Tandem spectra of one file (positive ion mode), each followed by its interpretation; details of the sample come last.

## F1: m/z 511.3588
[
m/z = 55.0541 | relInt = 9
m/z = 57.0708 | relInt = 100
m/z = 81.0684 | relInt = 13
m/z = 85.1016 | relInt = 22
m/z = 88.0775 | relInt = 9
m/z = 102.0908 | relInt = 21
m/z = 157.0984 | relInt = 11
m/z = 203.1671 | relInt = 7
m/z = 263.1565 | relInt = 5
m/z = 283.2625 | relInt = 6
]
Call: Fragments with one fitting formula: 85.1016 C6H13+, 55.0541 C4H7+. Formula: undetermined. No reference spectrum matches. RT 881 s.

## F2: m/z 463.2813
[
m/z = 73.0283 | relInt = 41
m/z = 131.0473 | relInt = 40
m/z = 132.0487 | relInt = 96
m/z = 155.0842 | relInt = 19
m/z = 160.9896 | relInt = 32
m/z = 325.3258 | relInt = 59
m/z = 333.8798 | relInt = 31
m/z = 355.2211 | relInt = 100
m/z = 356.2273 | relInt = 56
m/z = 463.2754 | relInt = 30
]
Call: Ion formula probably C28H40NaO4+. This scan alone may not settle the call. Some main peaks are unassigned, so the spectrum may be mixed. RT 843 s.

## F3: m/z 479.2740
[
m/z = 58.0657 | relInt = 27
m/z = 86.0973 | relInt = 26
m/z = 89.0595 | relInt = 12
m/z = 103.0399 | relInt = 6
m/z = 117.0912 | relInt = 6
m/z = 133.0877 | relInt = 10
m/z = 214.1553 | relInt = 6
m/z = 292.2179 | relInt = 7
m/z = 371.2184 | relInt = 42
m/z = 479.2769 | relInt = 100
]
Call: Fragments with one fitting formula: 117.0912 C6H13O2+, 89.0595 C4H9O2+, 86.0973 C5H12N+, 58.0657 C3H8N+. Formula: undetermined. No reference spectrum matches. RT 709 s.

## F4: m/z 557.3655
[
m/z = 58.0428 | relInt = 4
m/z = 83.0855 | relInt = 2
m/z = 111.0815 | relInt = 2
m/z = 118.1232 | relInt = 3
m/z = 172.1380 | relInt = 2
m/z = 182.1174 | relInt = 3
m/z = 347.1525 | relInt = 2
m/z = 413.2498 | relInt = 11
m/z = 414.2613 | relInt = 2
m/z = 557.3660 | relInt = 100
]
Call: Ion formula probably C28H54NaO9+. This ion alone may not settle the call. RT 758 s.

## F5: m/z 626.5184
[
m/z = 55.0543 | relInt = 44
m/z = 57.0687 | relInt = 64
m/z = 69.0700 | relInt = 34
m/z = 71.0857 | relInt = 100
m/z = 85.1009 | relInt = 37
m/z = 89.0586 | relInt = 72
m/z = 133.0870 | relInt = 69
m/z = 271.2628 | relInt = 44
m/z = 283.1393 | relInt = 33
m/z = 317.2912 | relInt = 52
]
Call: Ion C33H72NO9+, likely [M+NH4]+ of C33H68O9; structure open. RT 872 s.

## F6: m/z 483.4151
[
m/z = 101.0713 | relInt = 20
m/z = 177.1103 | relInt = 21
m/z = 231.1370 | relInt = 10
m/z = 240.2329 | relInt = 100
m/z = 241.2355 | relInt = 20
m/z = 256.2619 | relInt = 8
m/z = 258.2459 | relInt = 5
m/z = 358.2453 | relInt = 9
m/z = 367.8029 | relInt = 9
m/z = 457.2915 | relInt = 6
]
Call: Fragments with one fitting formula: 101.0713 C4H9N2O+. Formula candidates: C28H55N2O4+ (29% of fragment height). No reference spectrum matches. RT 786 s.

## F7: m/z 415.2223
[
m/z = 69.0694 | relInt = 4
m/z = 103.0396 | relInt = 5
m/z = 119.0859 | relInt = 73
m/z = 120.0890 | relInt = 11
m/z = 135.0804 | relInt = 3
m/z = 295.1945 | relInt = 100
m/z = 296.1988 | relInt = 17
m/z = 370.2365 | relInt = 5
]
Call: Formula candidates: C23H31N2O5+ (75% of fragment height). If right, neutral C23H30N2O5, [M+H]+. If C23H31N2O5+: assigned ions: 119.0859 C9H11+, 103.0396 C4H7O3+. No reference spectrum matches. RT 754 s.

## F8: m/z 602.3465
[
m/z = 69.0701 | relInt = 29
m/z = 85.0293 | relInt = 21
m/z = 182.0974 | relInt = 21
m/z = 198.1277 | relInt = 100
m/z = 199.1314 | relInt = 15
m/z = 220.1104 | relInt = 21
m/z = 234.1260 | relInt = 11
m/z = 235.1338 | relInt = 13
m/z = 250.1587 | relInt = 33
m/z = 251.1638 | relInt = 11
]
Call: Ion formula probably C37H48NO6+. RT 802 s.
Ranked candidates for C37H47NO6 [M+H]+: CC(C)=CCc1cccc2[nH]c3c(c12)CC1CCC2(O)C45OC4C4OC(C6OC6(C)C)OC(C)(C)C4OC5=CCC2(C)C31C, p=13% | other, p=87%
Peaks: 69.0701 C5H9+ | 85.0293 C4H5O2+ | 182.0974 C13H12N+ | 198.1277 C14H16N+ | 220.1104 C13H16O3+• | 234.1260 C14H18O3+• | 235.1338 C14H19O3+ | 250.1587 C18H20N+

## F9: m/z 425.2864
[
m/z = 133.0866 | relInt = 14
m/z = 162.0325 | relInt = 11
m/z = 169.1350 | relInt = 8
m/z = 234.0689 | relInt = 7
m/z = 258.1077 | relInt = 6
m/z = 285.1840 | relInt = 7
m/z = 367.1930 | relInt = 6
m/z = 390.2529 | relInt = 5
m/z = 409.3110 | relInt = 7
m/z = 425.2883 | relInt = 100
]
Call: [M+Na]+ of C22H42O6; probably Span 40, CCCCCCCCCCCCCCCC(=O)OCC(O)C1OCC(O)C1O or a near isomer. RT 793 s.

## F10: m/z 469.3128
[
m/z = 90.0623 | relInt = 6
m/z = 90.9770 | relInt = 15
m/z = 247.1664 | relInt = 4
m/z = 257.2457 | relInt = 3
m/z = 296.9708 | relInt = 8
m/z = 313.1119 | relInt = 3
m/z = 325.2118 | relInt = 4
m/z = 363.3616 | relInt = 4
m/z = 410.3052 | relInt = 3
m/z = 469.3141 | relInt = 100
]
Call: The ion is C24H46NaO7+. This ion alone may not settle the call. RT 782 s.

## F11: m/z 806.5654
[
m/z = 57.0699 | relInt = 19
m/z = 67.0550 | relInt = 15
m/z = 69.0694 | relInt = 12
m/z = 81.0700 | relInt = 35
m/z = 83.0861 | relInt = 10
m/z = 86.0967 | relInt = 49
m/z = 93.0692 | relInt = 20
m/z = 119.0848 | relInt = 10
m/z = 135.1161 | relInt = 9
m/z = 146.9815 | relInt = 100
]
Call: Ion C44H82NNaO8P+, likely [M+Na]+ of C44H82NO8P; structure open. Likely class: Glycerophospholipids. RT 894 s.
Peaks: 57.0699 C4H9+ | 67.0550 C5H7+ | 69.0694 C5H9+ | 81.0700 C6H9+ | 83.0861 C6H11+ | 86.0967 C5H12N+ | 93.0692 C7H9+ | 119.0848 C9H11+ | 135.1161 C10H15+ | 146.9815 C2H5NaO4P+

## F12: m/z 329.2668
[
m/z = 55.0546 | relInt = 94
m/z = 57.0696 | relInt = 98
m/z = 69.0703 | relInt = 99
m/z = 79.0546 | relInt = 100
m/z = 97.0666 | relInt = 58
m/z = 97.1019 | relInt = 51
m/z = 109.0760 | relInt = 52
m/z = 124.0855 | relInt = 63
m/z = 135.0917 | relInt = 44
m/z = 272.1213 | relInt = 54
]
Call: Ion formula probably C19H37O4+. RT 827 s.
Peaks: 55.0546 C4H7+ | 57.0696 C4H9+ | 69.0703 C5H9+ | 79.0546 C6H7+ | 97.1019 C7H13+

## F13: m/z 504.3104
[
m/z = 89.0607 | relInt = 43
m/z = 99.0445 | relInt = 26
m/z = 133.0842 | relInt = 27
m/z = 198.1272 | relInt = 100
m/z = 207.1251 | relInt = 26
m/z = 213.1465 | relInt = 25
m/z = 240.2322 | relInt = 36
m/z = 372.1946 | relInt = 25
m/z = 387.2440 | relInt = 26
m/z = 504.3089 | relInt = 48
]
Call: Ion formula probably C32H42NO4+. This scan alone may not settle the call. RT 847 s.
Ranked candidates for C32H41NO4 [M+H]+: Sulpinine A, C=CC(C)(C)c1ccc2c3c([nH]c2c1)C1(C)C(CCC2(O)C45OC4C(O)C(C(=C)C)OC5CCC12C)C3, p=10% | other, p=90%
Peaks: 99.0445 C5H7O2+ | 198.1272 C14H16N+ | 207.1251 C12H17NO2+• | 240.2322 C15H30NO+ | 504.3089 precursor

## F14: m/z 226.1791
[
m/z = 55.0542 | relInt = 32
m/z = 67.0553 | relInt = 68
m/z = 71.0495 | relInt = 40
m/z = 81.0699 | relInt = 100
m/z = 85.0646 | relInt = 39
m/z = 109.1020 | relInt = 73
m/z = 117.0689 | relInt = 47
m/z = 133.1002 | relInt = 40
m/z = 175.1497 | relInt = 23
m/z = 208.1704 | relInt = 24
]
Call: Ion formula probably C13H24NO2+. RT 823 s.
Peaks: 55.0542 C4H7+ (loss of C9H17NO2) | 67.0553 C5H7+ (loss of C8H17NO2) | 71.0495 C4H7O+ (loss of C9H17NO) | 81.0699 C6H9+ (loss of C7H15NO2) | 85.0646 C5H9O+ (loss of C8H15NO) | 109.1020 C8H13+ (loss of C5H11NO2) | 208.1704 C13H22NO+ (loss of H2O)

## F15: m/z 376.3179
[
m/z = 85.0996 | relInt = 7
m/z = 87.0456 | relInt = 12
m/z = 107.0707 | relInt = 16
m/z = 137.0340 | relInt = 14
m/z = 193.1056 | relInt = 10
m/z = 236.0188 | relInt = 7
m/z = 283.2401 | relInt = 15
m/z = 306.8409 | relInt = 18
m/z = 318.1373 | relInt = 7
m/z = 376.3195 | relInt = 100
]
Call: Fragments with one fitting formula: 107.0707 C4H11O3+. Formula: undetermined. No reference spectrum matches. RT 788 s.

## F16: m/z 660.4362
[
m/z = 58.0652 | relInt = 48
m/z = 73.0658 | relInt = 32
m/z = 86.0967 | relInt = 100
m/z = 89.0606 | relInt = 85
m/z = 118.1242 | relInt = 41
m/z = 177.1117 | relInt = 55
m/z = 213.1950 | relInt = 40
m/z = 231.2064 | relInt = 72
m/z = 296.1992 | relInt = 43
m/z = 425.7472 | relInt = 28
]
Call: Fragments with one fitting formula: 89.0606 C4H9O2+, 86.0967 C5H12N+, 58.0652 C3H8N+. Formula: undetermined. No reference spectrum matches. RT 718 s.

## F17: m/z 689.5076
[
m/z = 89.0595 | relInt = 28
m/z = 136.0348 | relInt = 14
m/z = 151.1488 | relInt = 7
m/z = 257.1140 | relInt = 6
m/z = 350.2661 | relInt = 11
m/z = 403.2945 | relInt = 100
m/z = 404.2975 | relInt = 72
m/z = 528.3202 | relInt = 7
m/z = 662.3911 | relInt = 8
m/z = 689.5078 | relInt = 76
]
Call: Fragments with one fitting formula: 151.1488 C11H19+, 89.0595 C4H9O2+. Formula: undetermined. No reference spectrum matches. RT 874 s.

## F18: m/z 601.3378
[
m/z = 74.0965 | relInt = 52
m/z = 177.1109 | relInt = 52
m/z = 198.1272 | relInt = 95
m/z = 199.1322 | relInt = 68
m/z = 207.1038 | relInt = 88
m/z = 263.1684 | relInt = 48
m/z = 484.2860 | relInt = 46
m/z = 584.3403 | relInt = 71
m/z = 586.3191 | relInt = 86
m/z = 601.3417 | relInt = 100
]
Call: Fragments with one fitting formula: 74.0965 C4H12N+. Formula: undetermined. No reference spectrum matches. RT 804 s.

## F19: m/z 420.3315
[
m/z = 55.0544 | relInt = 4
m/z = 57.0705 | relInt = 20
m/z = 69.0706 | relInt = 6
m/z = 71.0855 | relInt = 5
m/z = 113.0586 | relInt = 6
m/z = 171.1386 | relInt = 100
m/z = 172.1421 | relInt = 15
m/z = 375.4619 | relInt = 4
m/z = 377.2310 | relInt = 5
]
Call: Likely Triethylene glycol bis(2-ethylhexanoate), CCCCC(CC)C(=O)OCCOCCOCCOC(=O)C(CC)CCCC (C22H42O6, [M+NH4]+). RT 792 s.
Ranked candidates for C22H42O6 [M+NH4]+: Triethylene glycol bis(2-ethylhexanoate), CCCCC(CC)C(=O)OCCOCCOCCOC(=O)C(CC)CCCC, p=84% | other, p=16%
Peaks: 55.0544 C4H7+ | 57.0705 C4H9+ from *CCCC | 69.0706 C5H9+ | 71.0855 C5H11+ | 171.1386 C10H19O2+ from *CCOC(=O)C(CC)CCCC

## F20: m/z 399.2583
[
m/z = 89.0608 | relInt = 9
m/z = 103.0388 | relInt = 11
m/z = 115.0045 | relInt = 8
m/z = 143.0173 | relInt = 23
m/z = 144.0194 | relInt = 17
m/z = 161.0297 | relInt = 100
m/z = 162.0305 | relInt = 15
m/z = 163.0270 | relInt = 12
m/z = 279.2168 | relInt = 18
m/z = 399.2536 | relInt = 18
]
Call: Fragments with one fitting formula: 103.0388 C4H7O3+. Formula: undetermined. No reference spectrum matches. RT 757 s.

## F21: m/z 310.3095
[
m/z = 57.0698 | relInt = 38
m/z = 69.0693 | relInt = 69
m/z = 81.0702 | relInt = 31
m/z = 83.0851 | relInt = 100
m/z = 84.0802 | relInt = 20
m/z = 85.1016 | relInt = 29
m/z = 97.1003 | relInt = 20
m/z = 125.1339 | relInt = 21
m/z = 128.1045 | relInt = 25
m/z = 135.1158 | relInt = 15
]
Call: Ion C20H40NO+, likely [M+H]+ of C20H39NO; structure open. RT 856 s.
Peaks: 57.0698 C4H9+ | 69.0693 C5H9+ | 81.0702 C6H9+ | 83.0851 C6H11+ | 84.0802 C5H10N+ | 85.1016 C6H13+

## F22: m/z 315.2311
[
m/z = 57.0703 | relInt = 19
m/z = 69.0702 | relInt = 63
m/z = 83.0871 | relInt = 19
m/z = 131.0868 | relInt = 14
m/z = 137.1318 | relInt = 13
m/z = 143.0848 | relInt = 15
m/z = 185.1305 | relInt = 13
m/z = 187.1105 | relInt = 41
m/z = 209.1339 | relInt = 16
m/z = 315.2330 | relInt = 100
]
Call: The ion is C21H31O2+. RT 764 s.

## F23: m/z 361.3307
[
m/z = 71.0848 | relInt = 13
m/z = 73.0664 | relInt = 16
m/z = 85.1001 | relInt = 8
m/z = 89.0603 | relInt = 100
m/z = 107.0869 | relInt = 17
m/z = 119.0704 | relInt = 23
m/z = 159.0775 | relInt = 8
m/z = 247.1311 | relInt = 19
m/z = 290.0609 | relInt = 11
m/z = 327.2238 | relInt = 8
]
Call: Ion formula probably C21H45O4+. RT 825 s.
Ranked candidates for C21H44O4 [M+H]+: 2-[2-(2-pentadecoxyethoxy)ethoxy]ethanol, CCCCCCCCCCCCCCCOCCOCCOCCO, p=30% | other, p=70%
Peaks: 71.0848 C5H11+ | 119.0704 C5H11O3+

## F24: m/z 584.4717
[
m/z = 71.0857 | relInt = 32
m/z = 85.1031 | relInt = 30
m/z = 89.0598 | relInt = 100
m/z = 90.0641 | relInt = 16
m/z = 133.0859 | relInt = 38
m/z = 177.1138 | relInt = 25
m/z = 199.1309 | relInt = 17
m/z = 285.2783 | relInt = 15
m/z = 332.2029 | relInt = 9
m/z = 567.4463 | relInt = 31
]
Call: Tentatively CCCCCCCCCCCCCCOCCOCCOCCOCCOCCOCCOCCOCCO or a related isomer (C30H62O9, [M+NH4]+). Likely class: Organooxygen compounds. RT 781 s.
Ranked candidates for C30H62O9 [M+NH4]+: CCCCCCCCCCCCCCOCCOCCOCCOCCOCCOCCOCCOCCO, p=66% | other, p=34%
Peaks: 71.0857 C5H11+ | 89.0598 C4H9O2+ | 133.0859 C6H13O3+ | 285.2783 C18H37O2+ | 567.4463 C30H63O9+ (loss of NH3)

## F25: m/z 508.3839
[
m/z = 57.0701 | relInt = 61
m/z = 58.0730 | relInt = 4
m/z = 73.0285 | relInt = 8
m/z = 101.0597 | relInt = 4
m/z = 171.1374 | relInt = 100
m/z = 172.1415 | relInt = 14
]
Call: Tentatively CCCCC(CC)C(=O)OCCOCCOCCOCCOCCOC(=O)C(CC)CCCC (C26H50O8, [M+NH4]+). This scan alone may not settle the call. RT 767 s.
Ranked candidates for C26H50O8 [M+NH4]+: CCCCC(CC)C(=O)OCCOCCOCCOCCOCCOC(=O)C(CC)CCCC, p=50% | CCCCCCCC(=O)OCCOCCOCCOCCOCCOC(=O)C(CC)CCCC, p=6% | other, p=44%
Peaks: 57.0701 C4H9+ | 73.0285 C3H5O2+ | 101.0597 C5H9O2+ | 171.1374 C10H19O2+

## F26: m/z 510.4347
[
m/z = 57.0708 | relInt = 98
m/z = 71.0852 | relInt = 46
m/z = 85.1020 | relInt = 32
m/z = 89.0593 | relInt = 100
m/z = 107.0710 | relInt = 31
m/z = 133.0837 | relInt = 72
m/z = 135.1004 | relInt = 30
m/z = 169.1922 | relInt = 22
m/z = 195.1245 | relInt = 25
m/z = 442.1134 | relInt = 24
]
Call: Ion C27H60NO7+, likely [M+NH4]+ of C27H56O7; structure open. RT 798 s.
Ranked candidates for C27H56O7 [M+NH4]+: CCCCCCCCCCCCCCCOCCOCCOCCOCCOCCOCCO, p=29% | CC(C)(C)OCCCCCCCCCCCCCOCCOCCOCCOCCOCCO, p=5% | other, p=66%
Peaks: 57.0708 C4H9+ | 71.0852 C5H11+ | 85.1020 C6H13+ | 107.0710 C4H11O3+

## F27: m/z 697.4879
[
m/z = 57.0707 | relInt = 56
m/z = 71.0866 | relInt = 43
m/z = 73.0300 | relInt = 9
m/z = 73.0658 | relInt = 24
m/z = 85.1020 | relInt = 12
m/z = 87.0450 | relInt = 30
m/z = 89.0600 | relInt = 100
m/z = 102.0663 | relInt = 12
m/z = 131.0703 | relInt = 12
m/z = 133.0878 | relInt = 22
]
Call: Fragments with one fitting formula: 102.0663 C3H8N3O+, 89.0600 C4H9O2+, 85.1020 C6H13+. Formula: undetermined. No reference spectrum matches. RT 746 s.

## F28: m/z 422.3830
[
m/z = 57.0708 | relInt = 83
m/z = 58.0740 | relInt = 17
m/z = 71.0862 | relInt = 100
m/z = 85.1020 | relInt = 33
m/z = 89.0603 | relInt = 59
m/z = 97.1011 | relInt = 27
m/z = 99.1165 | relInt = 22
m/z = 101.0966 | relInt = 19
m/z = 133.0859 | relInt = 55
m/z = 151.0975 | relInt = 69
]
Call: Ion formula probably C23H52NO5+. RT 814 s.
Ranked candidates for C23H48O5 [M+NH4]+: 2-[2-[2-(2-pentadecoxyethoxy)ethoxy]ethoxy]ethanol, CCCCCCCCCCCCCCCOCCOCCOCCOCCO, p=38% | 2-[2-[2-(4-tridecoxybutan-2-yloxy)ethoxy]ethoxy]ethanol, CCCCCCCCCCCCCOCCC(C)OCCOCCOCCO, p=4% | 2-[2-[2-(4-tridecoxybutoxy)ethoxy]ethoxy]ethanol, CCCCCCCCCCCCCOCCCCOCCOCCOCCO, p=4% | other, p=54%
Peaks: 57.0708 C4H9+ | 71.0862 C5H11+ | 85.1020 C6H13+ | 97.1011 C7H13+ | 99.1165 C7H15+ | 101.0966 C6H13O+ | 151.0975 C6H15O4+

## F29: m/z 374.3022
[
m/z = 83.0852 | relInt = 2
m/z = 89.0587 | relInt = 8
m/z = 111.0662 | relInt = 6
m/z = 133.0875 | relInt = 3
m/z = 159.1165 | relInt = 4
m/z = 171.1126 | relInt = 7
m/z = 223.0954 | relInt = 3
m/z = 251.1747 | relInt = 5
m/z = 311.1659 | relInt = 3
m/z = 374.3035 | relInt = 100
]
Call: Fragments with one fitting formula: 159.1165 C12H15+, 111.0662 C4H7N4+, 83.0852 C6H11+. Formula: undetermined. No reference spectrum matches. RT 724 s.

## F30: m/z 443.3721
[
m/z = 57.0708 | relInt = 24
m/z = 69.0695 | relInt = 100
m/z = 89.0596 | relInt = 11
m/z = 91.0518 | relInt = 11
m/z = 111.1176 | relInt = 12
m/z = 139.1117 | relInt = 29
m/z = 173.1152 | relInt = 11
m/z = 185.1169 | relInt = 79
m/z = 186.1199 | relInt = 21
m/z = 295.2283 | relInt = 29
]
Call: Ion formula probably C26H51O5+. RT 873 s.
Peaks: 57.0708 C4H9+ | 69.0695 C5H9+ | 111.1176 C8H15+ | 139.1117 C9H15O+ | 185.1169 C10H17O3+

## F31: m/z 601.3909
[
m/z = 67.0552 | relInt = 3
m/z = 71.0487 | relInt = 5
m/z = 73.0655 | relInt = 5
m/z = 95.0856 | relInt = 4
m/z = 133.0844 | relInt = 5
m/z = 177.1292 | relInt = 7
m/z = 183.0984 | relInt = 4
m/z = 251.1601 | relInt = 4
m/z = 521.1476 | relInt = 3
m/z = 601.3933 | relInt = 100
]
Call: Ion formula probably C30H58NaO10+. This ion alone may not settle the call. RT 747 s.

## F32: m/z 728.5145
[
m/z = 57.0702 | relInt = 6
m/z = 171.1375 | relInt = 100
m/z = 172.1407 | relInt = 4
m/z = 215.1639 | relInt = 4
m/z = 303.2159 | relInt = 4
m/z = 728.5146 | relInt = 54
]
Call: Ion formula probably C36H74NO13+. RT 720 s.
Ranked candidates for C36H70O13 [M+NH4]+: CCCCC(CC)C(=O)OCCOCCOCCOCCOCCOCCOCCOCCOCCOCCOC(=O)C(CC)CCCC, p=31% | CCCCCCCC(=O)OCCOCCOCCOCCOCCOCCOCCOCCOCCOCCOC(=O)C(CC)CCCC, p=4% | other, p=65%
Peaks: 57.0702 C4H9+ | 171.1375 C10H19O2+ | 215.1639 C12H23O3+ | 728.5146 precursor

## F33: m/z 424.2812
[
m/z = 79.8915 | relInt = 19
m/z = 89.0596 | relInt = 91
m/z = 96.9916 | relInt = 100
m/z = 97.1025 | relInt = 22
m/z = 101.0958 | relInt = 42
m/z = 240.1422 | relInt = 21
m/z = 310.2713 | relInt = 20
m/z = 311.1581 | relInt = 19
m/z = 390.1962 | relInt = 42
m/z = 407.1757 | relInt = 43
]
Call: Fragments with one fitting formula: 89.0596 C4H9O2+. Formula: undetermined. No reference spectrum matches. RT 821 s.

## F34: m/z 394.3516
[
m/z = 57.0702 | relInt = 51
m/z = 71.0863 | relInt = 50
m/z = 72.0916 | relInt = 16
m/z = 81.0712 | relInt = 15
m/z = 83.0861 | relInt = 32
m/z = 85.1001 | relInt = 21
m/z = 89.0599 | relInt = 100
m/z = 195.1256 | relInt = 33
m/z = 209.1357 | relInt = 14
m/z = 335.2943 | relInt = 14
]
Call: Ion formula probably C21H48NO5+. This scan alone may not settle the call. RT 721 s.
Ranked candidates for C21H44O5 [M+NH4]+: 2-[2-[2-(2-tridecoxyethoxy)ethoxy]ethoxy]ethanol, CCCCCCCCCCCCCOCCOCCOCCOCCO, p=29% | other, p=71%
Peaks: 57.0702 C4H9+ | 71.0863 C5H11+ | 83.0861 C6H11+

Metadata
Species: Tolypocladium inflatum
Instrument: 6545 Q-TOF LC/MS
Preparation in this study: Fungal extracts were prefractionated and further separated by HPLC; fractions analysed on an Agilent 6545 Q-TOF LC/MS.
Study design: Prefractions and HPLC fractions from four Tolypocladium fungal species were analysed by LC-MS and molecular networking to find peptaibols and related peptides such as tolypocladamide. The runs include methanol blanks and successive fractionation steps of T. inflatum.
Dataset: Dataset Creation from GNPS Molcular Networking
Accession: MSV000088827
